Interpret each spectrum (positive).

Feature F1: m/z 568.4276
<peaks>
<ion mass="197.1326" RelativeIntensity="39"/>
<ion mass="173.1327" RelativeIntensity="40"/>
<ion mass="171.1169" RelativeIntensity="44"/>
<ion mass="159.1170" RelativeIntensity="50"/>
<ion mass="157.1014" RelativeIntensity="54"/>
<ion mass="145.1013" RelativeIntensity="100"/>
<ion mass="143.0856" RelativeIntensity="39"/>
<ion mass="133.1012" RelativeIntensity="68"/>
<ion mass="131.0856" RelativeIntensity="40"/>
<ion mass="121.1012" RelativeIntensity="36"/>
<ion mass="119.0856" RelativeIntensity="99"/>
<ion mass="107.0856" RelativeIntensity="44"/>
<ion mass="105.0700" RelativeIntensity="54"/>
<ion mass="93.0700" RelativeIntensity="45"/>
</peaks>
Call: By mass alone: 173.1327 C13H17+, 171.1169 C13H15+, 159.1170 C12H15+, 157.1014 C12H13+, 145.1013 C11H13+, 143.0856 C11H11+, 133.1012 C10H13+, 131.0856 C10H11+, 121.1012 C9H13+, 119.0856 C9H11+, 107.0856 C8H11+, 105.0700 C8H9+, 93.0700 C7H9+. Tentative formulas, best first: C38H54N3O+ 0.27. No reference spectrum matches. It comes off at 358 s.

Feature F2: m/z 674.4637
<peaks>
<ion mass="527.3008" RelativeIntensity="36"/>
<ion mass="489.2490" RelativeIntensity="17" assignment="C27H37O8+"/>
<ion mass="471.2379" RelativeIntensity="33"/>
<ion mass="433.1860" RelativeIntensity="25" assignment="C23H29O8+"/>
<ion mass="415.1755" RelativeIntensity="39"/>
<ion mass="379.2481" RelativeIntensity="5" assignment="C22H35O5+"/>
<ion mass="323.1855" RelativeIntensity="97" assignment="C18H27O5+"/>
<ion mass="267.1228" RelativeIntensity="100" assignment="C14H19O5+"/>
<ion mass="219.1746" RelativeIntensity="14" assignment="C15H23O+ (*Cc1cc(C(C)(C)C)c(O)c(C(C)(C)C)c1)"/>
<ion mass="163.1120" RelativeIntensity="25" assignment="C11H15O+"/>
<ion mass="161.0812" RelativeIntensity="5" assignment="C7H13O4+"/>
<ion mass="149.0600" RelativeIntensity="11" assignment="C9H9O2+"/>
<ion mass="107.0493" RelativeIntensity="12" assignment="C7H7O+ hydroxybenzyl"/>
<ion mass="83.0493" RelativeIntensity="10" assignment="C5H7O+"/>
</peaks>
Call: [M+NH4]+ of C39H60O8, probably CC(C)(C)c1cc(CCC(=O)OCC(CO)(CO)COC(=O)CCc2cc(C(C)(C)C)c(O)c(C(C)(C)C)c2)cc(C(C)(C)C)c1O. (p = 0.77). It comes off at 336 s.
Chance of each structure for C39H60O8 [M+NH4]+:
  CC(C)(C)c1cc(CCC(=O)OCC(CO)(CO)COC(=O)CCc2cc(C(C)(C)C)c(O)c(C(C)(C)C)c2)cc(C(C)(C)C)c1O, p=0.77
  not listed, p=0.23

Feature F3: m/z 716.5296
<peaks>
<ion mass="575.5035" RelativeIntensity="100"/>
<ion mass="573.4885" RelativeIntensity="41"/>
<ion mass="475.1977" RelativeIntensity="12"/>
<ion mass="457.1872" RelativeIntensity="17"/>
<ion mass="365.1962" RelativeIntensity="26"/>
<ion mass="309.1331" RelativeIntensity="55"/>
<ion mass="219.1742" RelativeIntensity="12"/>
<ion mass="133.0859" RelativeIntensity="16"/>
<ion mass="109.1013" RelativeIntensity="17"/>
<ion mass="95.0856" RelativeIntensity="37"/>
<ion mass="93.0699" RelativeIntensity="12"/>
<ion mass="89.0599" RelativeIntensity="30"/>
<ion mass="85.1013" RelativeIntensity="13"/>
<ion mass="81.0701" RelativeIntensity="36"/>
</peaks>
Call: By mass alone: 133.0859 C6H13O3+, 109.1013 C8H13+, 95.0856 C7H11+, 93.0699 C7H9+, 89.0599 C4H9O2+, 85.1013 C6H13+, 81.0701 C6H9+. Tentative formulas, best first: C39H74NO10+ 0.22. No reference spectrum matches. It comes off at 339 s.

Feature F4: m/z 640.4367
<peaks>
<ion mass="197.1326" RelativeIntensity="38" assignment="C15H17+"/>
<ion mass="171.1165" RelativeIntensity="35" assignment="C13H15+"/>
<ion mass="159.1170" RelativeIntensity="41" assignment="C12H15+"/>
<ion mass="157.1014" RelativeIntensity="47" assignment="C12H13+"/>
<ion mass="147.1171" RelativeIntensity="37" assignment="C11H15+"/>
<ion mass="145.1013" RelativeIntensity="94" assignment="C11H13+"/>
<ion mass="143.0856" RelativeIntensity="35" assignment="C11H11+"/>
<ion mass="133.1013" RelativeIntensity="100" assignment="C10H13+"/>
<ion mass="131.0856" RelativeIntensity="44" assignment="C10H11+"/>
<ion mass="121.1013" RelativeIntensity="43" assignment="C9H13+"/>
<ion mass="119.0857" RelativeIntensity="90" assignment="C9H11+"/>
<ion mass="107.0857" RelativeIntensity="53" assignment="C8H11+"/>
<ion mass="105.0701" RelativeIntensity="53" assignment="C8H9+"/>
<ion mass="93.0701" RelativeIntensity="47" assignment="C7H9+"/>
</peaks>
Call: Ion formula probably C42H58NO4+. (p = 0.72). It comes off at 359 s.

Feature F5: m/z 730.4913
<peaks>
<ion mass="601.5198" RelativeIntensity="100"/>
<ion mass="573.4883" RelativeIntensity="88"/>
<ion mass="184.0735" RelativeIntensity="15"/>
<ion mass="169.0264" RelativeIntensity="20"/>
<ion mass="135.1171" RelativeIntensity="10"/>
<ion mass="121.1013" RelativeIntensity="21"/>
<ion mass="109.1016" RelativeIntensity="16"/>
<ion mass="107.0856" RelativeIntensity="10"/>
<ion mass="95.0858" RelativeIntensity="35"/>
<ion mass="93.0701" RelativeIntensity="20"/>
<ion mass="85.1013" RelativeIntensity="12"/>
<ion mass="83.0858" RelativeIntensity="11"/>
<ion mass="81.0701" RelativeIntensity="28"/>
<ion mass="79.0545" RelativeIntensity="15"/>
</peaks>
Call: By mass alone: 135.1171 C10H15+, 121.1013 C9H13+, 109.1016 C8H13+, 107.0856 C8H11+, 95.0858 C7H11+, 93.0701 C7H9+, 85.1013 C6H13+, 83.0858 C6H11+, 81.0701 C6H9+, 79.0545 C6H7+. No formula scored well. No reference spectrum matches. It comes off at 344 s.

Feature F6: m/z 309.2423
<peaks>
<ion mass="277.2162" RelativeIntensity="100" assignment="C18H29O2+"/>
<ion mass="161.1328" RelativeIntensity="17" assignment="C12H17+"/>
<ion mass="151.1120" RelativeIntensity="52" assignment="C10H15O+"/>
<ion mass="147.1169" RelativeIntensity="14" assignment="C11H15+"/>
<ion mass="133.1012" RelativeIntensity="16" assignment="C10H13+"/>
<ion mass="125.0962" RelativeIntensity="18" assignment="C8H13O+"/>
<ion mass="109.1014" RelativeIntensity="16" assignment="C8H13+"/>
<ion mass="107.0856" RelativeIntensity="24" assignment="C8H11+"/>
<ion mass="95.0855" RelativeIntensity="14" assignment="C7H11+"/>
<ion mass="95.0492" RelativeIntensity="21" assignment="C6H7O+"/>
<ion mass="93.0700" RelativeIntensity="21" assignment="C7H9+"/>
<ion mass="81.0701" RelativeIntensity="22" assignment="C6H9+"/>
<ion mass="81.0337" RelativeIntensity="18" assignment="C5H5O+"/>
<ion mass="79.0546" RelativeIntensity="15" assignment="C6H7+"/>
</peaks>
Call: Probably FA 18:3;O methyl ester, C19H32O3, as [M+H]+. (p = 0.75). It comes off at 333 s.

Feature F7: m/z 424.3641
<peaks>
<ion mass="407.3364" RelativeIntensity="30" assignment="C22H47O6+"/>
<ion mass="239.1494" RelativeIntensity="32" assignment="C10H23O6+"/>
<ion mass="177.1127" RelativeIntensity="4"/>
<ion mass="151.0962" RelativeIntensity="4" assignment="C6H15O4+"/>
<ion mass="133.0861" RelativeIntensity="60"/>
<ion mass="89.0598" RelativeIntensity="100"/>
<ion mass="85.1012" RelativeIntensity="14" assignment="C6H13+"/>
</peaks>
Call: [M+NH4]+ of C22H46O6; probably Laureth-5, CCCCCCCCCCCCOCCOCCOCCOCCOCCO or a near isomer. (p = 0.81). It comes off at 329 s.
Chance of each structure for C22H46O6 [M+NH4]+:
  Laureth-5, CCCCCCCCCCCCOCCOCCOCCOCCOCCO, p=0.81
  not listed, p=0.19

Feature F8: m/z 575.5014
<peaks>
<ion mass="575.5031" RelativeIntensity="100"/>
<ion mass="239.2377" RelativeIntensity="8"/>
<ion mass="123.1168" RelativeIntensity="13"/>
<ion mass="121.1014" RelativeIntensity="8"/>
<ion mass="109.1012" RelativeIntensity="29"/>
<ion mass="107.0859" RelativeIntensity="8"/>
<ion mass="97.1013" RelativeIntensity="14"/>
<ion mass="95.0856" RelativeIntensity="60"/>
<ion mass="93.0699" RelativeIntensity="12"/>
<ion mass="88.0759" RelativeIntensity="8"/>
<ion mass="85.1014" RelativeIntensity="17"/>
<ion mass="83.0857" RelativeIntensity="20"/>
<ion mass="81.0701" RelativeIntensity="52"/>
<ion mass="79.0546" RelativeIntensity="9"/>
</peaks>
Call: By mass alone: 123.1168 C9H15+, 121.1014 C9H13+, 109.1012 C8H13+, 107.0859 C8H11+, 97.1013 C7H13+, 95.0856 C7H11+, 93.0699 C7H9+, 88.0759 C4H10NO+, 85.1014 C6H13+, 83.0857 C6H11+, 81.0701 C6H9+, 79.0546 C6H7+. Tentative formulas, best first: C32H67N2O6+ 0.16. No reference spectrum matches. It comes off at 334 s.

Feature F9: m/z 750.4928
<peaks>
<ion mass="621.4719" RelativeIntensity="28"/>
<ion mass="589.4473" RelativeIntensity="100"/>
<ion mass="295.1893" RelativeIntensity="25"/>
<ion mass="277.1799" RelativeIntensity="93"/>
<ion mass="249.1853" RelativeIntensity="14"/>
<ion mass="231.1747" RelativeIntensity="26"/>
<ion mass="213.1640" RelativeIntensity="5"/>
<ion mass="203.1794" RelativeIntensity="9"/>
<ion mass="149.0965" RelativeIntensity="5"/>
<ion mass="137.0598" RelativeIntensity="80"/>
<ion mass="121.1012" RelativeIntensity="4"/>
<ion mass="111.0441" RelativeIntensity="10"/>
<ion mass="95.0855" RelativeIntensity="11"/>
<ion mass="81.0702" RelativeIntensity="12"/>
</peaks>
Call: By mass alone: 111.0441 C6H7O2+, 95.0855 C7H11+, 81.0702 C6H9+. Tentative formulas, best first: C43H69NNaO8+ 0.08. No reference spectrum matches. It comes off at 355 s.

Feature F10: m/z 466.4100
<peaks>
<ion mass="449.3828" RelativeIntensity="22" assignment="C25H53O6+"/>
<ion mass="239.1494" RelativeIntensity="26" assignment="C10H23O6+"/>
<ion mass="177.1123" RelativeIntensity="6"/>
<ion mass="133.0862" RelativeIntensity="47"/>
<ion mass="117.1218" RelativeIntensity="5"/>
<ion mass="89.0598" RelativeIntensity="100"/>
<ion mass="85.1016" RelativeIntensity="9" assignment="C6H13+"/>
</peaks>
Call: Tentatively CCCCCCCCCCCCCCCOCCOCCOCCOCCOCCO or a related isomer (C25H52O6, [M+NH4]+). (p = 0.53). It comes off at 349 s.
Chance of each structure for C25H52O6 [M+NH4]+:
  CCCCCCCCCCCCCCCOCCOCCOCCOCCOCCO, p=0.53
  not listed, p=0.47

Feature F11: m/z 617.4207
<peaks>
<ion mass="221.1539" RelativeIntensity="100" assignment="C14H21O2+"/>
<ion mass="203.1431" RelativeIntensity="29" assignment="C14H19O+"/>
<ion mass="181.1230" RelativeIntensity="19" assignment="C11H17O2+"/>
<ion mass="165.0910" RelativeIntensity="60" assignment="C10H13O2+"/>
<ion mass="157.1017" RelativeIntensity="22" assignment="C12H13+"/>
<ion mass="151.0753" RelativeIntensity="20" assignment="C9H11O2+"/>
<ion mass="147.0806" RelativeIntensity="23" assignment="C10H11O+"/>
<ion mass="145.1015" RelativeIntensity="34" assignment="C11H13+"/>
<ion mass="133.1012" RelativeIntensity="20" assignment="C10H13+"/>
<ion mass="121.1013" RelativeIntensity="20" assignment="C9H13+"/>
<ion mass="119.0858" RelativeIntensity="21" assignment="C9H11+"/>
<ion mass="107.0854" RelativeIntensity="30" assignment="C8H11+"/>
<ion mass="93.0701" RelativeIntensity="28" assignment="C7H9+"/>
<ion mass="83.0858" RelativeIntensity="33" assignment="C6H11+"/>
</peaks>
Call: Likely formula C40H56O5 ([M+H]+, ion C40H57O5+). Class: Prenol lipids. (p = 0.87). It comes off at 337 s.

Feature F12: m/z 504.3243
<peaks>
<ion mass="487.2975" RelativeIntensity="25" assignment="C29H44O4P+"/>
<ion mass="431.2348" RelativeIntensity="42" assignment="C25H36O4P+"/>
<ion mass="375.1724" RelativeIntensity="100" assignment="C21H28O4P+"/>
<ion mass="319.1094" RelativeIntensity="41" assignment="C17H20O4P+"/>
<ion mass="263.0468" RelativeIntensity="21" assignment="C13H12O4P+"/>
</peaks>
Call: Tentatively CC(C)(C)c1cc2c(c(C(C)(C)C)c1)OP(=O)(O)Oc1c(cc(C(C)(C)C)cc1C(C)(C)C)C2 (C29H43O4P, [M+NH4]+). (p = 0.63). It comes off at 330 s.
Chance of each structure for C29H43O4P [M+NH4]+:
  CC(C)(C)c1cc2c(c(C(C)(C)C)c1)OP(=O)(O)Oc1c(cc(C(C)(C)C)cc1C(C)(C)C)C2, p=0.63
  not listed, p=0.37

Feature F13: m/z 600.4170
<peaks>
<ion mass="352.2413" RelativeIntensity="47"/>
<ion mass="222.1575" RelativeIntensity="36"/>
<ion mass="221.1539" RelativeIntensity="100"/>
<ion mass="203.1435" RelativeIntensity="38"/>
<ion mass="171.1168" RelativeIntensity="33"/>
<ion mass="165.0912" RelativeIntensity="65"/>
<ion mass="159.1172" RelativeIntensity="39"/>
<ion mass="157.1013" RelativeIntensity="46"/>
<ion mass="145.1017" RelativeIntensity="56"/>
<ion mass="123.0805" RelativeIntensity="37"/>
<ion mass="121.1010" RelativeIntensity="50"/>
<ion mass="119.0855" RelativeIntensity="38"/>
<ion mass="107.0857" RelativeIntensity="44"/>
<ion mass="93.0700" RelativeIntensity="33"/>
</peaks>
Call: By mass alone: 171.1168 C13H15+, 159.1172 C12H15+, 157.1013 C12H13+, 145.1017 C11H13+, 123.0805 C8H11O+, 121.1010 C9H13+, 119.0855 C9H11+, 107.0857 C8H11+, 93.0700 C7H9+. No formula scored well. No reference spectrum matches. It comes off at 338 s.

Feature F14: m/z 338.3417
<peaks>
<ion mass="338.3418" RelativeIntensity="100" assignment="C22H44NO+ (precursor)"/>
<ion mass="321.3158" RelativeIntensity="34" assignment="C22H41O+"/>
<ion mass="303.3042" RelativeIntensity="30" assignment="C22H39+"/>
<ion mass="149.1329" RelativeIntensity="16" assignment="C11H17+"/>
<ion mass="135.1170" RelativeIntensity="22" assignment="C10H15+"/>
<ion mass="121.1009" RelativeIntensity="19" assignment="C9H13+"/>
<ion mass="111.1170" RelativeIntensity="26" assignment="C8H15+"/>
<ion mass="109.1011" RelativeIntensity="25" assignment="C8H13+"/>
<ion mass="107.0857" RelativeIntensity="17" assignment="C8H11+"/>
<ion mass="100.0757" RelativeIntensity="16" assignment="C5H10NO+"/>
<ion mass="97.1014" RelativeIntensity="53" assignment="C7H13+"/>
<ion mass="95.0857" RelativeIntensity="37" assignment="C7H11+"/>
<ion mass="83.0857" RelativeIntensity="44" assignment="C6H11+"/>
<ion mass="81.0701" RelativeIntensity="30" assignment="C6H9+"/>
</peaks>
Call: Likely formula C22H43NO ([M+H]+, ion C22H44NO+). (p = 0.98). It comes off at 338 s.

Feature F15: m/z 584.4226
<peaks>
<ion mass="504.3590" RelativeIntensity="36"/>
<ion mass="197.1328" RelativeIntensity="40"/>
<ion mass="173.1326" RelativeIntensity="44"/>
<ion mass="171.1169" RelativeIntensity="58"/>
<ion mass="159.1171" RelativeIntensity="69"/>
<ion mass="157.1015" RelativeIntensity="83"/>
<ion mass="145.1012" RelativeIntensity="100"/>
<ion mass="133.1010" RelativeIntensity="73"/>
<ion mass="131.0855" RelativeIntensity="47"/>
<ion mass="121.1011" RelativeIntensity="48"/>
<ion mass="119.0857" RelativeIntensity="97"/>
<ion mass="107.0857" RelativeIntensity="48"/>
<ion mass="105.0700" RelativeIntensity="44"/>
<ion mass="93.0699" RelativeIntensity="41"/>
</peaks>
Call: By mass alone: 173.1326 C13H17+, 171.1169 C13H15+, 159.1171 C12H15+, 157.1015 C12H13+, 145.1012 C11H13+, 133.1010 C10H13+, 131.0855 C10H11+, 121.1011 C9H13+, 119.0857 C9H11+, 107.0857 C8H11+, 105.0700 C8H9+, 93.0699 C7H9+. Tentative formulas, best first: C38H54N3O2+ 0.18. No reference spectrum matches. It comes off at 350 s.

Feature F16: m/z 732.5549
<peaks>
<ion mass="603.5333" RelativeIntensity="69" assignment="C39H71O4+"/>
<ion mass="575.5031" RelativeIntensity="100" assignment="C37H67O4+"/>
<ion mass="313.2758" RelativeIntensity="5"/>
<ion mass="184.0736" RelativeIntensity="11" assignment="C5H15NO4P+"/>
<ion mass="169.0261" RelativeIntensity="20" assignment="C4H10O5P+"/>
<ion mass="123.1167" RelativeIntensity="11" assignment="C9H15+"/>
<ion mass="109.1014" RelativeIntensity="14" assignment="C8H13+"/>
<ion mass="97.1014" RelativeIntensity="7" assignment="C7H13+"/>
<ion mass="95.0856" RelativeIntensity="33" assignment="C7H11+"/>
<ion mass="93.0700" RelativeIntensity="8" assignment="C7H9+"/>
<ion mass="85.1013" RelativeIntensity="8" assignment="C6H13+"/>
<ion mass="83.0859" RelativeIntensity="7" assignment="C6H11+"/>
<ion mass="81.0701" RelativeIntensity="27" assignment="C6H9+"/>
<ion mass="79.0547" RelativeIntensity="4"/>
</peaks>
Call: Likely formula C40H75O8P ([M+NH4]+, ion C40H79NO8P+). Class: Glycerophospholipids. (p = 0.97). It comes off at 341 s.
Chance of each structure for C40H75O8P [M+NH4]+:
  CCCCCC=CCC=CCCCCCCCC(=O)OC(COC(=O)CCCCCCCCCCCCCCC)COP(=O)(O)OCCC, p=0.30
  CCCCCC=CCC=CCCCCCCCCCC(=O)OC(COC(=O)CCCCCCCCCCCCCCC)COP(=O)(O)OC, p=0.15
  CCCCCCCCC=CCCCCCCCC(=O)OCC(COP(=O)(O)OC)OC(=O)CCCCCCCC=CCCCCCCCC, p=0.12
  not listed, p=0.43

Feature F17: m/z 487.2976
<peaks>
<ion mass="431.2349" RelativeIntensity="19" assignment="C25H36O4P+"/>
<ion mass="375.1724" RelativeIntensity="100" assignment="C21H28O4P+"/>
<ion mass="319.1095" RelativeIntensity="51" assignment="C17H20O4P+"/>
<ion mass="263.0468" RelativeIntensity="37" assignment="C13H12O4P+"/>
</peaks>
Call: Tentatively CC(C)(C)c1cc2c(c(C(C)(C)C)c1)OP(=O)(O)Oc1c(cc(C(C)(C)C)cc1C(C)(C)C)C2 (C29H43O4P, [M+H]+). (p = 0.54). It comes off at 331 s.
Chance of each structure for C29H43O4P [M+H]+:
  CC(C)(C)c1cc2c(c(C(C)(C)C)c1)OP(=O)(O)Oc1c(cc(C(C)(C)C)cc1C(C)(C)C)C2, p=0.54
  CC(C)(C)c1ccc2c(C(C)(C)C)c1Cc1c(C(C)(C)C)ccc(c1C(C)(C)C)OP(=O)(O)O2, p=0.04
  COP1(=O)Oc2c(cc(C(C)(C)C)cc2C(C)(C)C)-c2cc(C(C)(C)C)cc(C(C)(C)C)c2O1, p=0.04
  CC(C)(C)c1cc2c(c(C(C)(C)C)c1)Cc1c(cc(C(C)(C)C)cc1C(C)(C)C)OP(=O)(O)O2, p=0.04
  not listed, p=0.34

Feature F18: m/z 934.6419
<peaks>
<ion mass="731.4157" RelativeIntensity="13"/>
<ion mass="675.3537" RelativeIntensity="14"/>
<ion mass="637.3015" RelativeIntensity="11" assignment="C36H45O10+"/>
<ion mass="619.2908" RelativeIntensity="16"/>
<ion mass="581.2388" RelativeIntensity="18" assignment="C32H37O10+"/>
<ion mass="563.2281" RelativeIntensity="24"/>
<ion mass="527.3005" RelativeIntensity="66" assignment="C31H43O7+"/>
<ion mass="471.2382" RelativeIntensity="70" assignment="C27H35O7+"/>
<ion mass="415.1755" RelativeIntensity="100" assignment="C23H27O7+"/>
<ion mass="219.1747" RelativeIntensity="50" assignment="C15H23O+ (*Cc1cc(C(C)(C)C)c(O)c(C(C)(C)C)c1)"/>
<ion mass="163.1120" RelativeIntensity="50" assignment="C11H15O+"/>
<ion mass="149.0599" RelativeIntensity="18" assignment="C9H9O2+"/>
<ion mass="107.0492" RelativeIntensity="23" assignment="C7H7O+ hydroxybenzyl"/>
<ion mass="83.0493" RelativeIntensity="20" assignment="C5H7O+"/>
</peaks>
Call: [M+NH4]+ of C56H84O10, probably CC(C)(C)c1cc(CCC(=O)OCC(CO)(COC(=O)CCc2cc(C(C)(C)C)c(O)c(C(C)(C)C)c2)COC(=O)CCc2cc(C(C)(C)C)c(O)c(C(C)(C)C)c2)cc(C(C)(C)C)c1O. (p = 0.75). It comes off at 357 s.
Chance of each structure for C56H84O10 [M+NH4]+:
  CC(C)(C)c1cc(CCC(=O)OCC(CO)(COC(=O)CCc2cc(C(C)(C)C)c(O)c(C(C)(C)C)c2)COC(=O)CCc2cc(C(C)(C)C)c(O)c(C(C)(C)C)c2)cc(C(C)(C)C)c1O, p=0.75
  not listed, p=0.25

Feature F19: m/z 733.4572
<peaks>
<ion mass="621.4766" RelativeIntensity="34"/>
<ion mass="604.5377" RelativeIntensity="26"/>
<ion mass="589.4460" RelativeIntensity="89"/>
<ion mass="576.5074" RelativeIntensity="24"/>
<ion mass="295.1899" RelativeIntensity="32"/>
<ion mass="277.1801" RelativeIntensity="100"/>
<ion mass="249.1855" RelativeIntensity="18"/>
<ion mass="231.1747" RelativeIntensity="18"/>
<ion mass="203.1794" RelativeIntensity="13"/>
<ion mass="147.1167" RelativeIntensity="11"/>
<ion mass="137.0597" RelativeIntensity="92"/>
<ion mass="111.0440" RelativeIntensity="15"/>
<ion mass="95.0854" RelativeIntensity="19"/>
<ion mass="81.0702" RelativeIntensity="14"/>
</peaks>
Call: By mass alone: 147.1167 C11H15+, 111.0440 C6H7O2+, 95.0854 C7H11+, 81.0702 C6H9+. No formula scored well. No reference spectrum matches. It comes off at 356 s.

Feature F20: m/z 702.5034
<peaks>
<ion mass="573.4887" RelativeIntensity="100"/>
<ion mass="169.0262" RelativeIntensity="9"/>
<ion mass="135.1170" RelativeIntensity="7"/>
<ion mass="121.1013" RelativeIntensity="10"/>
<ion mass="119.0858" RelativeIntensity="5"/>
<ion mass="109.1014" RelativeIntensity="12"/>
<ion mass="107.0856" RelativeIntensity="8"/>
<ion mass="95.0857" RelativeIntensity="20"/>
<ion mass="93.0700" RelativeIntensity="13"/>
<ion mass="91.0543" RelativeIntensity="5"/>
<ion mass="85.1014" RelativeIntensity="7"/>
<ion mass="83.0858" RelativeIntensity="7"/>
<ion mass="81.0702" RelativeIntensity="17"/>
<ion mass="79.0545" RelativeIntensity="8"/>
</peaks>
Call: By mass alone: 135.1170 C10H15+, 121.1013 C9H13+, 109.1014 C8H13+, 107.0856 C8H11+, 95.0857 C7H11+, 93.0700 C7H9+, 85.1014 C6H13+, 83.0858 C6H11+, 81.0702 C6H9+, 79.0545 C6H7+. No formula scored well. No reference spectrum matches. It comes off at 335 s.

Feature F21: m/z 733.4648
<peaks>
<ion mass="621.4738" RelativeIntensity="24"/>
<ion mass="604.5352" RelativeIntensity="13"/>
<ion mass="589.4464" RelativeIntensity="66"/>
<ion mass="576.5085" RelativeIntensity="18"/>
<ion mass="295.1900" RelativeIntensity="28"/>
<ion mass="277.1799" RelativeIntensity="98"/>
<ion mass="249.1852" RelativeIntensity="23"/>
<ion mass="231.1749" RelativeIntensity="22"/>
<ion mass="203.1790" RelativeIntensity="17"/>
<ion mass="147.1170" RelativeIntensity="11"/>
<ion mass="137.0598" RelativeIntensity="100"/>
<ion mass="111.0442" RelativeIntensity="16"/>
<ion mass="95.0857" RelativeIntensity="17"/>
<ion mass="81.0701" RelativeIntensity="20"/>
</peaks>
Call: By mass alone: 147.1170 C11H15+, 111.0442 C6H7O2+, 95.0857 C7H11+, 81.0701 C6H9+. Tentative formulas, best first: C40H65N2O10+ 0.29. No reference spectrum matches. It comes off at 354 s.

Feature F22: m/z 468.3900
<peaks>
<ion mass="451.3632" RelativeIntensity="17" assignment="C24H51O7+"/>
<ion mass="368.3515" RelativeIntensity="8" assignment="C23H46NO2+"/>
<ion mass="311.2950" RelativeIntensity="7"/>
<ion mass="301.2732" RelativeIntensity="5"/>
<ion mass="283.1755" RelativeIntensity="15" assignment="C12H27O7+"/>
<ion mass="257.2475" RelativeIntensity="9" assignment="C16H33O2+"/>
<ion mass="177.1126" RelativeIntensity="14"/>
<ion mass="133.0860" RelativeIntensity="55"/>
<ion mass="97.1012" RelativeIntensity="4" assignment="C7H13+"/>
<ion mass="89.0599" RelativeIntensity="100"/>
<ion mass="85.1014" RelativeIntensity="17" assignment="C6H13+"/>
</peaks>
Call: Likely formula C24H50O7 ([M+NH4]+, ion C24H54NO7+). (p = 0.81). It comes off at 327 s.
Chance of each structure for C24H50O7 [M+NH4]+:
  Hexaethylene glycol monododecyl ether, CCCCCCCCCCCCOCCOCCOCCOCCOCCOCCO, p=0.38
  CCCCCCCCCCC(C)OCCOCCOCCOCCOCCOCCO (in silico), p=0.05
  not listed, p=0.57

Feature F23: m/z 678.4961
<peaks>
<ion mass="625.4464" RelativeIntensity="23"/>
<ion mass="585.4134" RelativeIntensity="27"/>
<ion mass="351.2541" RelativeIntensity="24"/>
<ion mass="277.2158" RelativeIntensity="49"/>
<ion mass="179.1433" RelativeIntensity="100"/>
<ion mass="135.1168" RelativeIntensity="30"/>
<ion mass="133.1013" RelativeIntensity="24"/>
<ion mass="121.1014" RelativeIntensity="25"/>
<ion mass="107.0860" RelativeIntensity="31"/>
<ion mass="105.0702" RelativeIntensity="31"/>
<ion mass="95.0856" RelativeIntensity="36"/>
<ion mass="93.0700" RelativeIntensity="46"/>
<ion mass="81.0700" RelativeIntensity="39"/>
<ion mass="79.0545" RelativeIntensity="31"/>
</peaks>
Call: Tentative formulas, best first: C39H68NO8+ 0.73. If C39H68NO8+: main product ions: 625.4464 C39H61O6+, 585.4134 C36H57O6+, 351.2541 C21H35O4+, 277.2158 C18H29O2+, 179.1433 C12H19O+, 135.1168 C10H15+, 133.1013 C10H13+, 121.1014 C9H13+, 107.0860 C8H11+, 105.0702 C8H9+, 95.0856 C7H11+, 93.0700 C7H9+, 81.0700 C6H9+, 79.0545 C6H7+. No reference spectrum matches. It comes off at 339 s.

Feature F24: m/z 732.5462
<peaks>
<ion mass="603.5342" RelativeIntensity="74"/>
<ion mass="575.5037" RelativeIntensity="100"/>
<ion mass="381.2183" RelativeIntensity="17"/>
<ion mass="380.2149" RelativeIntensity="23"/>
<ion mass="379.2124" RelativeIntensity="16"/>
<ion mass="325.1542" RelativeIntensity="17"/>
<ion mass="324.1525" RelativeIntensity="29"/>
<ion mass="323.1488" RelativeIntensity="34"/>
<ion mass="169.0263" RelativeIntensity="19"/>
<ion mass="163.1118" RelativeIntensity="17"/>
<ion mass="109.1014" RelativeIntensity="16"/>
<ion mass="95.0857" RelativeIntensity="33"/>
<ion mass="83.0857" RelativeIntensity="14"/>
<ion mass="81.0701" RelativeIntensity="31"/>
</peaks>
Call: Ion formula probably C40H77NO8P+. The selected precursor is its M+2 isotope peak. (p = 0.62). It comes off at 342 s.

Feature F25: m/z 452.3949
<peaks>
<ion mass="435.3661" RelativeIntensity="12"/>
<ion mass="319.1098" RelativeIntensity="7"/>
<ion mass="239.1481" RelativeIntensity="22"/>
<ion mass="177.1126" RelativeIntensity="12"/>
<ion mass="133.0860" RelativeIntensity="57"/>
<ion mass="89.0598" RelativeIntensity="100"/>
<ion mass="85.1014" RelativeIntensity="12" assignment="C6H13+"/>
</peaks>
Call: [M+NH4]+ of C24H50O6; probably CCCCCCCCCCCCCCOCCOCCOCCOCCOCCO or a near isomer. Class: Organooxygen compounds. (p = 0.73). It comes off at 343 s.
Chance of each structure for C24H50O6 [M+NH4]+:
  CCCCCCCCCCCCCCOCCOCCOCCOCCOCCO, p=0.73
  not listed, p=0.27

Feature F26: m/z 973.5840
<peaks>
<ion mass="487.2963" RelativeIntensity="17"/>
<ion mass="431.2351" RelativeIntensity="37" assignment="C25H36O4P+"/>
<ion mass="375.1725" RelativeIntensity="100" assignment="C21H28O4P+"/>
<ion mass="319.1099" RelativeIntensity="34" assignment="C17H20O4P+"/>
<ion mass="263.0468" RelativeIntensity="19" assignment="C13H12O4P+"/>
</peaks>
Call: Ion formula probably C58H87O8P2+. (p = 0.83). It comes off at 331 s.
Chance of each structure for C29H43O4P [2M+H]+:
  CC(C)(C)c1cc2c(c(C(C)(C)C)c1)OP(=O)(O)Oc1c(cc(C(C)(C)C)cc1C(C)(C)C)C2, p=0.30
  not listed, p=0.70

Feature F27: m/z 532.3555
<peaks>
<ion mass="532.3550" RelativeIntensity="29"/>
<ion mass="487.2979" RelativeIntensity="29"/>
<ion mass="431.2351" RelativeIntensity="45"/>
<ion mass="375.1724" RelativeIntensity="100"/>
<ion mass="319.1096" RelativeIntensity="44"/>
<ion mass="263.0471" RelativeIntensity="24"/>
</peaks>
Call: Mass differences fit C2H7N to 487.2979. Tentative formulas, best first: C31H51NO4P+ 0.40. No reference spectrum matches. It comes off at 341 s.

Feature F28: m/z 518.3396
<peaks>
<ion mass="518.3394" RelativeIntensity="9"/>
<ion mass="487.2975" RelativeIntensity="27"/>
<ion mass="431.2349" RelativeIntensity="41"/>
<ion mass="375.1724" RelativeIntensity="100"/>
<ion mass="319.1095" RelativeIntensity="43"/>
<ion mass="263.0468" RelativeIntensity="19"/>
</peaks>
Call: Mass differences fit CH5N to 487.2975. Tentative formulas, best first: C30H49NO4P+ 0.35. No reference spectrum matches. It comes off at 331 s.

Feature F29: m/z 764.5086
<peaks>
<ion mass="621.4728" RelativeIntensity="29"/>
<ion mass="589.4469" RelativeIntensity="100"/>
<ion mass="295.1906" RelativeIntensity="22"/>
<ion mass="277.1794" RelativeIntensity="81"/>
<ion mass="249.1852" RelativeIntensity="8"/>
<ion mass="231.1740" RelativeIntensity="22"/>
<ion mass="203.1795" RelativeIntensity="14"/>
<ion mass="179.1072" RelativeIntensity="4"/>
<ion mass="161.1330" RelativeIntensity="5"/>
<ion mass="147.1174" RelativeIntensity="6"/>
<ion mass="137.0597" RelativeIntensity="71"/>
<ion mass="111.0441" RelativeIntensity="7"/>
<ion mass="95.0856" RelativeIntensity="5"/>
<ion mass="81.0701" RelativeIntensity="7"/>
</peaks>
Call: By mass alone: 147.1174 C11H15+, 111.0441 C6H7O2+, 81.0701 C6H9+. No formula scored well. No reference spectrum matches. It comes off at 355 s.

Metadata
Species: Cucumis melo
Mass spectrometer: Q Exactive
Sample: treatment: Pseudomonas 1606; material: stem 5
Title: bacterized plants
Keywords: Bacterized plants
Repository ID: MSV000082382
